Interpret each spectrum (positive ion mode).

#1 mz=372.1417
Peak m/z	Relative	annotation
60.0817	128	C3H10N+
84.0450	53	C4H6NO+
84.0814	48	C5H10N+
86.0972	599	C5H12N+
87.0448	79	C4H7O2+
98.9848	56	H4O4P+
104.1076	709	C5H14NO+
123.0557	89
125.0004	214	C2H6O4P+
130.0507	40	C5H8NO3+
132.1024	83	C6H14NO2+
136.0621	85	C4H10NO4+
184.0740	999	C5H15NO4P+
189.0765	43	C8H13O5+
216.9790	69
231.0870	64	C10H15O6+
328.1689	57
354.1312	66
372.1417	348	precursor
Interpretation: C13H27NO9P+; most likely C13H26NO9P as [M+H]+. No structure assigned. Class: Glycerophospholipids. RT 0.5 min.

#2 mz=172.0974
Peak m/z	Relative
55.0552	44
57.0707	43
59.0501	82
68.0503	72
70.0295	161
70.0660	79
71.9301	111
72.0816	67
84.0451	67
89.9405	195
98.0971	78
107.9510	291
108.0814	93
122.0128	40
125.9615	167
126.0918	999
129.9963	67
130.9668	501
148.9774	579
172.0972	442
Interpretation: Composition C8H14NO3+; not identified further. RT 2.1 min.

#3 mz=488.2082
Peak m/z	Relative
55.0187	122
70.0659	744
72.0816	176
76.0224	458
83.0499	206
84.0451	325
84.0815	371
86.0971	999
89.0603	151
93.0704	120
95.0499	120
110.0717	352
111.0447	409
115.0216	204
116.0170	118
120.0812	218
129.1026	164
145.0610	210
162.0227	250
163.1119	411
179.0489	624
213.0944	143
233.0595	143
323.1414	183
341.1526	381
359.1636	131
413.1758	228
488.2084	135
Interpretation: Fragments with one fitting formula: 145.0610 C5H9N2O3+, 120.0812 C8H10N+, 111.0447 C6H7O2+, 110.0717 C5H8N3+, 95.0499 C6H7O+, 93.0704 C7H9+, 89.0603 C4H9O2+, 86.0971 C5H12N+, 84.0815 C5H10N+, 84.0451 C4H6NO+, 83.0499 C5H7O+, 72.0816 C4H10N+, 70.0659 C4H8N+, 55.0187 C3H3O+. Often a marker: 120.0812 (phenylalanine immonium), 110.0717 (histidine immonium), 89.0603 (polyethylene glycol unit); isomers are possible. No confident formula. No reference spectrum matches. RT 2.4 min.

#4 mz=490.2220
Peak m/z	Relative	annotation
70.0659	388	C4H8N+
71.0863	140	C5H11+
76.0224	502	C2H6NS+
79.0551	118	C6H7+
81.0706	183	C6H9+
84.0451	212	C4H6NO+
84.0815	191	C5H10N+
86.0972	488	C5H12N+
91.0550	118	C7H7+
95.0496	132	C6H7O+
95.0861	197	C7H11+
104.1076	336	C5H14NO+
109.0654	119	C7H9O+
116.0167	132	C4H6NOS+
145.0612	501	C5H9N2O3+
162.0226	288	C5H8NO3S+
165.1278	999	C11H17O+
179.0490	707	C5H11N2O3S+
183.1385	255	C11H19O2+
184.0743	155	C9H12O4+•
189.0329	116
215.1105	392	C11H19O2S+
233.0592	126
325.1590	158	C16H25N2O3S+
343.1702	438	C16H27N2O4S+
361.1782	216	C19H25N2O5+
415.1888	303
490.2225	389	precursor
Interpretation: C21H36N3O8S+; most likely C21H35N3O8S as [M+H]+. No structure assigned. Class: Carboxylic acids and derivatives. RT 2.4 min.

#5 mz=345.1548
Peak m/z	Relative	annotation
55.0551	286	C4H7+
67.0550	45	C5H7+
81.0705	40	C6H9+
83.0499	383	C5H7O+
99.0446	44	C5H7O2+
101.0604	183	C5H9O2+
111.0446	387	C6H7O2+
113.0602	91	C6H9O2+
127.0756	95	C7H11O2+
129.0551	121	C6H9O3+
155.0707	999	C8H11O3+
173.0813	711	C8H13O4+
217.1077	258	C10H17O5+
345.1547	874	precursor
Interpretation: Best ion formula, uncertain: C16H25O8+. RT 2.5 min.

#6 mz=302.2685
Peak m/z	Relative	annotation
55.0552	111	C4H7+
57.0708	350	C4H9+
60.0453	987	C2H6NO+
67.0551	161	C5H7+
69.0708	141	C5H9+
70.0660	278	C4H8N+
71.0864	232	C5H11+
81.0706	206	C6H9+
83.0862	89	C6H11+
85.1019	133	C6H13+
88.0764	915	C4H10NO+
95.0862	182	C7H11+
97.1018	78	C7H13+
106.0869	999	C4H12NO2+
109.1017	101	C8H13+
241.2167	325	C15H29O2+ (C2H7NO lost)
254.2848	196
266.2846	106
284.2952	906
302.2693	642	precursor
Interpretation: C17H36NO3+; most likely C17H35NO3 as [M+H]+. No structure assigned. Class: Fatty Acyls. A better scan would help confirm this. RT 2.9 min.
Chance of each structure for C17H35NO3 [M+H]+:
  N,N-bis(2-hydroxyethyl)tridecanamide, CCCCCCCCCCCCC(=O)N(CCO)CCO, p=0.27
  not listed, p=0.73

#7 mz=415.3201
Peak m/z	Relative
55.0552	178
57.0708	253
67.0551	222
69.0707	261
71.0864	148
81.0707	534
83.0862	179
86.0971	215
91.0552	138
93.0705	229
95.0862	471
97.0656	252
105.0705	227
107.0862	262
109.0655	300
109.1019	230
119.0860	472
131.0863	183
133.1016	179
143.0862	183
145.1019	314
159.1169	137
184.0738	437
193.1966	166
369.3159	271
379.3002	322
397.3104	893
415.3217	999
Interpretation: Neutral losses: 2 H2O to 379.3002, CH2O2 to 369.3159. Fragments with one fitting formula: 145.1019 C11H13+, 143.0862 C11H11+, 133.1016 C10H13+, 131.0863 C10H11+, 119.0860 C9H11+, 109.1019 C8H13+, 109.0655 C7H9O+, 107.0862 C8H11+, 105.0705 C8H9+, 97.0656 C6H9O+, 95.0862 C7H11+, 93.0705 C7H9+, 91.0552 C7H7+, 86.0971 C5H12N+, 83.0862 C6H11+, 81.0707 C6H9+, 71.0864 C5H11+, 69.0707 C5H9+, 67.0551 C5H7+, 57.0708 C4H9+, 55.0552 C4H7+. Often a marker: 91.0552 (benzyl or tropylium); isomers are possible. No confident formula. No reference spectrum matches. RT 3.2 min.

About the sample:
Organism: Mus musculus
Acquired on: Q Exactive Plus
This injection: method: C8 reverse phase, positive polarity, ddMS2, Q Exactive Plus; extract: methanol-water then dichloromethane-methanol; material: lung tissue; latitude and longitude as deposited: 35.19 N, 97.44 W; treatment: influenza A virus infection; health: influenza
Data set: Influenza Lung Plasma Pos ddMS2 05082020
